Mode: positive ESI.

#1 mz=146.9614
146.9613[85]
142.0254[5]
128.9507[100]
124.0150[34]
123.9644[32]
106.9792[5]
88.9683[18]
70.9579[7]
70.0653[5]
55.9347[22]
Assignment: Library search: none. No formula scored well. Mass differences fit H2O to 128.9507. tR 7.9 min.

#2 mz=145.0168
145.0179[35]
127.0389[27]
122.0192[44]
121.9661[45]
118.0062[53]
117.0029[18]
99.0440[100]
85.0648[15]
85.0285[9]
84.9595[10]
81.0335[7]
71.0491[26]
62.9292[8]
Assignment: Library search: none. No formula scored well. Mass differences fit HCN to 118.0062. Small ions: 81.0335 C5H5O+. tR 8.0 min.

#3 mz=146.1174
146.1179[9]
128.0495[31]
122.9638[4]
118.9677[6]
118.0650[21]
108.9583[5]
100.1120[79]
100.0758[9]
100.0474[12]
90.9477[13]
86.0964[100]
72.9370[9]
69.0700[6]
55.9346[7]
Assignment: Composition C7H16NO2+; not identified further. Likely class: Carboxylic acids and derivatives. A better scan would help confirm this. tR 8.2 min.
Fragment ions: 69.0700: C5H9+; 86.0964: C5H12N+; 100.0758: C5H10NO+; 100.1120: C6H14N+; 146.1179: precursor

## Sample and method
Source: Homo sapiens
Sample: method: LC-MS/MS positive, data-dependent MS2 setting IE1; material: serum (reference material SRM 971)
Study: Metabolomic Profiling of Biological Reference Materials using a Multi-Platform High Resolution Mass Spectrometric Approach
